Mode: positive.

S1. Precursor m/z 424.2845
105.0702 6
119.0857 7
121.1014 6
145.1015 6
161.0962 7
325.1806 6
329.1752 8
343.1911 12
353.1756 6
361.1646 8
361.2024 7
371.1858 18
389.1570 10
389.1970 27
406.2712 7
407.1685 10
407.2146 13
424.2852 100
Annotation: Small ions: 145.1015 C11H13+, 121.1014 C9H13+, 119.0857 C9H11+, 105.0702 C8H9+. RT 451 s.

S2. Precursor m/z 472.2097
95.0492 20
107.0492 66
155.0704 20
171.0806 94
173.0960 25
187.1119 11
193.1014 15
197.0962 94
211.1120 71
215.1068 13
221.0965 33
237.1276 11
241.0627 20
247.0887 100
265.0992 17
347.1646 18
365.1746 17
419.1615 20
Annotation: Ion formula probably C23H35ClNO7+. Estimated probability 0.65. RT 452 s.
Fragment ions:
95.0492 C6H7O+
107.0492 C7H7O+
155.0704 C8H11O3+
171.0806 C12H11O+
173.0960 C12H13O+
187.1119 C13H15O+
193.1014 C15H13+
197.0962 C14H13O+
211.1120 C15H15O+
215.1068 C14H15O2+
221.0965 C16H13O+
237.1276 C17H17O+
241.0627 C12H14ClO3+
247.0887 C15H16ClO+
265.0992 C15H18ClO2+
347.1646 C20H26ClNO2+•
365.1746 C20H28ClNO3+•
419.1615 C23H28ClO5+ (2 H2O + NH3 lost)

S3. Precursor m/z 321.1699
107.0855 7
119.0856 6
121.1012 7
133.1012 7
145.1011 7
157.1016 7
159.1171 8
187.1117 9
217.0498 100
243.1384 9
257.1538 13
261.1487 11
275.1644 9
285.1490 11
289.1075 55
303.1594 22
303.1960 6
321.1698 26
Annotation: C18H25O5+; most likely C18H24O5 as [M+H]+. No structure assigned. Much of the strong signal is not assigned to this ion. RT 454 s.

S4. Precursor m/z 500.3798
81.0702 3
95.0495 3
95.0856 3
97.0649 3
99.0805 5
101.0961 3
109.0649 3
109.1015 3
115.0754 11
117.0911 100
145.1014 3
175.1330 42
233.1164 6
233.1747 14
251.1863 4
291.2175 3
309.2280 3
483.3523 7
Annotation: [M+NH4]+ of C24H50O9, probably PPG (8), CC(O)COC(C)COC(C)COC(C)COC(C)COC(C)COC(C)COC(C)CO. Estimated probability 0.74. RT 455 s.
Structure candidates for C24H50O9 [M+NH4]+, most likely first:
74% PPG (8), CC(O)COC(C)COC(C)COC(C)COC(C)COC(C)COC(C)COC(C)CO
5% OCCCOCCCOCCCOCCCOCCCOCCCOCCCOCCCO
4% CC(O)COC(C)COC(C)COC(C)COCC(C)OCC(C)OCC(C)OCC(C)O
17% not listed
Fragment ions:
99.0805 C6H11O+
115.0754 C6H11O2+
117.0911 C6H13O2+
175.1330 C9H19O3+
233.1747 C12H25O4+
251.1863 C12H27O5+
483.3523 C24H51O9+ (NH3 lost)

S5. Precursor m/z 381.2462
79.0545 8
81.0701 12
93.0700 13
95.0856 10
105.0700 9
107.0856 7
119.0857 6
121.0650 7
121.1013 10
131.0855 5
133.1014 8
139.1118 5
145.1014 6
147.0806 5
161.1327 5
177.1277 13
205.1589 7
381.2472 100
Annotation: Candidate ion formulas, none certain: C22H37O3S+ (100% of fragment height). Assuming C22H37O3S+: fragments: 205.1589 C14H21O+, 177.1277 C12H17O+, 161.1327 C12H17+, 147.0806 C10H11O+, 145.1014 C11H13+, 139.1118 C9H15O+, 133.1014 C10H13+, 131.0855 C10H11+, 121.1013 C9H13+, 121.0650 C8H9O+, 119.0857 C9H11+, 107.0856 C8H11+, 105.0700 C8H9+, 95.0856 C7H11+, 93.0700 C7H9+, 81.0701 C6H9+, 79.0545 C6H7+. RT 458 s.

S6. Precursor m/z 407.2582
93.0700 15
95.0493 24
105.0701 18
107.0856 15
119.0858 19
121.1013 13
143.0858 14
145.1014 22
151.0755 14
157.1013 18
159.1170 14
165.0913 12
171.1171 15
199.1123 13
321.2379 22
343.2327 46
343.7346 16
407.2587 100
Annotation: Ion formula probably C27H35O3+. Estimated probability 0.84. RT 460 s.
Fragment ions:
93.0700 C7H9+
95.0493 C6H7O+
105.0701 C8H9+
107.0856 C8H11+
119.0858 C9H11+
121.1013 C9H13+
143.0858 C11H11+
145.1014 C11H13+
151.0755 C9H11O2+
157.1013 C12H13+
159.1170 C12H15+
165.0913 C10H13O2+
171.1171 C13H15+
199.1123 C14H15O+
407.2587 precursor

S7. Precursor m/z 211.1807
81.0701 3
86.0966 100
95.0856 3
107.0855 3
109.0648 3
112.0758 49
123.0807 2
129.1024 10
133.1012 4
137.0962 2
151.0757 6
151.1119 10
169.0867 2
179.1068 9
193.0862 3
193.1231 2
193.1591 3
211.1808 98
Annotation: Tentatively N-cyclohexylpiperidine-1-carboxamide, O=C(NC1CCCCC1)N1CCCCC1 or a related isomer (C12H22N2O, [M+H]+). Estimated probability 0.51. RT 460 s.
Structure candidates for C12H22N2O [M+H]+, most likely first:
27% N-cyclohexylpiperidine-1-carboxamide, O=C(NC1CCCCC1)N1CCCCC1
73% not listed
Fragment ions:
86.0966 C5H12N+
112.0758 C6H10NO+ (C6H13N lost)
129.1024 C6H13N2O+ (C6H10 lost)
133.1012 C10H13+ (C2H10N2O lost)
151.1119 C10H15O+ (C2H8N2 lost)
211.1808 precursor

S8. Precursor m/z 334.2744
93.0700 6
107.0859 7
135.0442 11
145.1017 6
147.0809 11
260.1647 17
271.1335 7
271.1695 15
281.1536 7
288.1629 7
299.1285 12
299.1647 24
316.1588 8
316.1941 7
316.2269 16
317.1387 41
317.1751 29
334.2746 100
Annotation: Ion formula probably C21H36NO2+. Much of the strong signal is not assigned to this ion. RT 461 s.

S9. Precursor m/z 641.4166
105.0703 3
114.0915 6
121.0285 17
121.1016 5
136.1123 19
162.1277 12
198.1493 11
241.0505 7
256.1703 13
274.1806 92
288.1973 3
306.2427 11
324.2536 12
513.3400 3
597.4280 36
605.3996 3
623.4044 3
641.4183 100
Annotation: Ion formula probably C37H57N2O7+. Estimated probability 0.88. RT 464 s.
Fragment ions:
114.0915 C6H12NO+
121.0285 C7H5O2+
121.1016 C9H13+
136.1123 C9H14N+
162.1277 C11H16N+
198.1493 C11H20NO2+
241.0505 C14H9O4+
256.1703 C17H22NO+
274.1806 C17H24NO2+
306.2427 C19H32NO2+
324.2536 C19H34NO3+
597.4280 C36H57N2O5+ (CO2 lost)
641.4183 precursor

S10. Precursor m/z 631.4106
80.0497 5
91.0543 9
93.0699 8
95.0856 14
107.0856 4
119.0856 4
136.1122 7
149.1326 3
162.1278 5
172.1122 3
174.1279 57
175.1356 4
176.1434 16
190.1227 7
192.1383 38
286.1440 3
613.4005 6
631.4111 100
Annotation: Candidate ion formulas, none certain: C39H55N2O5+ (100% of fragment height). Top candidate: [M+H]+ of C39H54N2O5. Assuming C39H55N2O5+: main product ions: 613.4005 C39H53N2O4+, 286.1440 C17H20NO3+, 192.1383 C12H18NO+, 190.1227 C12H16NO+, 176.1434 C12H18N+, 174.1279 C12H16N+, 172.1122 C12H14N+, 162.1278 C11H16N+, 149.1326 C11H17+, 136.1122 C9H14N+, 119.0856 C9H11+, 107.0856 C8H11+, 95.0856 C7H11+, 93.0699 C7H9+, 91.0543 C7H7+, 80.0497 C5H6N+. Neutral losses: H2O to 613.4005. RT 467 s.

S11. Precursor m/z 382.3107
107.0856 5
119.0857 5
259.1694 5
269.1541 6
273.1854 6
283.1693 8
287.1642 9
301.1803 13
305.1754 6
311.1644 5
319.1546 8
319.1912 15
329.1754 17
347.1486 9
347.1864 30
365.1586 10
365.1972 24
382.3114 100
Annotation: Small ions: 119.0857 C9H11+, 107.0856 C8H11+. RT 470 s.

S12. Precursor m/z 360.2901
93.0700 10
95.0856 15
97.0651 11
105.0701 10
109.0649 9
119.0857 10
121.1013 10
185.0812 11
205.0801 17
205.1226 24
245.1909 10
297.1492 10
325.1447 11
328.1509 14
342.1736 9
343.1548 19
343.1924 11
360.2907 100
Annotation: Ion formula probably C23H38NO2+. Estimated probability 0.52. RT 471 s.
Fragment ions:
93.0700 C7H9+
95.0856 C7H11+
97.0651 C6H9O+
105.0701 C8H9+
109.0649 C7H9O+
119.0857 C9H11+
121.1013 C9H13+
205.1226 C13H17O2+
245.1909 C17H25O+
360.2907 precursor

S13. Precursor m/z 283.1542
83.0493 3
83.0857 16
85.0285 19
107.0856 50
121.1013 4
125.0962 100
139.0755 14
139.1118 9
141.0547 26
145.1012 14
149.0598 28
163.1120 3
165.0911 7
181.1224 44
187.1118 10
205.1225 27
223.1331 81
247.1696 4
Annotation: C15H23O5+; most likely C15H22O5 as [M+H]+. No structure assigned. Estimated probability 0.89. RT 472 s.
Fragment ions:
83.0857 C6H11+
85.0285 C4H5O2+
107.0856 C8H11+
121.1013 C9H13+
125.0962 C8H13O+
139.0755 C8H11O2+
139.1118 C9H15O+
141.0547 C7H9O3+
145.1012 C11H13+
149.0598 C9H9O2+
165.0911 C10H13O2+
181.1224 C11H17O2+
187.1118 C13H15O+ (C2H8O4 lost)
205.1225 C13H17O2+ (C2H6O3 lost)
223.1331 C13H19O3+ (C2H4O2 lost)

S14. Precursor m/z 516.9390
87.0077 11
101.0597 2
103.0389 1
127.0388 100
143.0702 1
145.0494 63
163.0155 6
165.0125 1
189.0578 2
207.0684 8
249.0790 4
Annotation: Small ions: 145.0494 C6H9O4+, 127.0388 C6H7O3+, 87.0077 C3H3O3+. RT 474 s.

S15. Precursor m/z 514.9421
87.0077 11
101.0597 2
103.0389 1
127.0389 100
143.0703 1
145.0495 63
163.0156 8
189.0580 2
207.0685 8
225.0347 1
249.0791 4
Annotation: Small ions: 145.0495 C6H9O4+, 127.0389 C6H7O3+, 87.0077 C3H3O3+. RT 474 s.

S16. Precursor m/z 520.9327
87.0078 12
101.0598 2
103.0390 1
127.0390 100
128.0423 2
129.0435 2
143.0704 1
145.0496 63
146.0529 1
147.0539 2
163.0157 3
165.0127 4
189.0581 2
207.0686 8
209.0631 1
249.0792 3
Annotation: Small ions: 145.0496 C6H9O4+, 127.0390 C6H7O3+, 87.0078 C3H3O3+. RT 474 s.

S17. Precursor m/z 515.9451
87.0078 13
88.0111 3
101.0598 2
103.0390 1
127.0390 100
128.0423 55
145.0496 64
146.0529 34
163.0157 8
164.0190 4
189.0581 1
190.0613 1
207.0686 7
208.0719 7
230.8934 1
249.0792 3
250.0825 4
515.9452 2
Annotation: Small ions: 145.0496 C6H9O4+, 127.0390 C6H7O3+, 87.0078 C3H3O3+. RT 475 s.

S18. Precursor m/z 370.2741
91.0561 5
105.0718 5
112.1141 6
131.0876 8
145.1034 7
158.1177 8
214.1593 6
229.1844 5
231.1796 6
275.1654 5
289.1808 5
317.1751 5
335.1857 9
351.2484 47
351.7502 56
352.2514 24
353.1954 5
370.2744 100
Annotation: Small ions: 158.1177 C8H16NO2+. RT 477 s.

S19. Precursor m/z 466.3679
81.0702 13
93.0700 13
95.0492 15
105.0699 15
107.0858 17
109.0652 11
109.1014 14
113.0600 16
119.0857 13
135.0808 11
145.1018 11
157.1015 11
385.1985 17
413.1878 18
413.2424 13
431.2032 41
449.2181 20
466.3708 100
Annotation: Small ions: 157.1015 C12H13+, 135.0808 C9H11O+, 119.0857 C9H11+, 113.0600 C6H9O2+, 109.1014 C8H13+, 109.0652 C7H9O+, 107.0858 C8H11+, 105.0699 C8H9+, 95.0492 C6H7O+, 93.0700 C7H9+, 81.0702 C6H9+. RT 478 s.

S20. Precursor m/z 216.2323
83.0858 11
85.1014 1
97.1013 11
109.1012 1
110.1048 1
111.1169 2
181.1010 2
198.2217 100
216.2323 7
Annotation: Tentatively the lipid SPB 13:0;O (C13H29NO, [M+H]+). Estimated probability 0.59. RT 478 s.
Fragment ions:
83.0858 C6H11+
97.1013 C7H13+
198.2217 C13H28N+ (H2O lost)
216.2323 precursor

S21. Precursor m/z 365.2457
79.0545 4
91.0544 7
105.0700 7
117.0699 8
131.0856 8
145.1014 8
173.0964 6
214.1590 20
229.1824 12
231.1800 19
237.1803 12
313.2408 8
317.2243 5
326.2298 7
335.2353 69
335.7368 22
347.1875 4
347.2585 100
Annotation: Neutral losses: CH2O to 335.2353. Small ions: 145.1014 C11H13+, 131.0856 C10H11+, 117.0699 C9H9+, 105.0700 C8H9+, 91.0544 C7H7+. RT 479 s.

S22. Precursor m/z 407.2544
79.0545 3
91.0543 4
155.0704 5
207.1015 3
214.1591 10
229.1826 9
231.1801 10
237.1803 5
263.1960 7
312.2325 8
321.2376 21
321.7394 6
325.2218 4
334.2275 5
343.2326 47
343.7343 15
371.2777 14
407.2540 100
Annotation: Ion formula probably C22H35N2O5+. This ion alone may not settle the call. RT 480 s.

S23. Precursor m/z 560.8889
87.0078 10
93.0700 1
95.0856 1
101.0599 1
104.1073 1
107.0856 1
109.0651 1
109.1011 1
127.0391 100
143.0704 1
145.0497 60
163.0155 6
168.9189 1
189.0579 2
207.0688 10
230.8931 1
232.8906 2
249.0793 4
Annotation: Small ions: 145.0497 C6H9O4+, 127.0391 C6H7O3+, 87.0078 C3H3O3+. RT 481 s.

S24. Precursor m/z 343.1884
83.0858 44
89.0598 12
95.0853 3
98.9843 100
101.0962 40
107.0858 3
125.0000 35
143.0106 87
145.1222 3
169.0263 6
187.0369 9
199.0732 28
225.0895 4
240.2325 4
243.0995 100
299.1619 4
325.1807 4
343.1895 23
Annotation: [M+H]+ of C14H31O7P; best candidate, uncertain: bis(2-butoxyethyl) 2-hydroxyethyl phosphate, CCCCOCCOP(=O)(OCCO)OCCOCCCC. Estimated probability 0.63. RT 483 s.
Structure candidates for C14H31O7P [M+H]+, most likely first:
63% bis(2-butoxyethyl) 2-hydroxyethyl phosphate, CCCCOCCOP(=O)(OCCO)OCCOCCCC
5% CCCCOCCOCCOP(=O)(O)OCCOCCCC (in silico)
32% not listed
Fragment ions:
83.0858 C6H11+
89.0598 C4H9O2+
98.9843 H4O4P+
101.0962 C6H13O+
125.0000 C2H6O4P+
143.0106 C2H8O5P+
169.0263 C4H10O5P+
187.0369 C4H12O6P+
199.0732 C6H16O5P+
243.0995 C8H20O6P+
299.1619 C12H28O6P+ (C2H4O lost)
343.1895 precursor

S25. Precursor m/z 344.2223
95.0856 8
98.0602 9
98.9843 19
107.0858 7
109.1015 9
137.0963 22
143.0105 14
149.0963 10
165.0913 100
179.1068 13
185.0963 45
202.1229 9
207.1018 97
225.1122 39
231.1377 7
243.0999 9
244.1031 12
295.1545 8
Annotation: Ion formula probably C21H30NO3+. Estimated probability 0.86. RT 485 s.
Fragment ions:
95.0856 C7H11+
98.0602 C5H8NO+
107.0858 C8H11+
109.1015 C8H13+
137.0963 C9H13O+
149.0963 C10H13O+
165.0913 C10H13O2+
179.1068 C11H15O2+
185.0963 C13H13O+
202.1229 C13H16NO+
207.1018 C12H15O3+
231.1377 C15H19O2+

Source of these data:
Source given for the study: Ocean Environmental Samples
Mass spectrometer: Q Exactive
Study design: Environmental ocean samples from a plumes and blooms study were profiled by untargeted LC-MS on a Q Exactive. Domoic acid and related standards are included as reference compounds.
Sample: method: Q Exactive LC-MS
Study: 220420 PlumesBlooms EnvMetabOrbi
Tags: Ocean
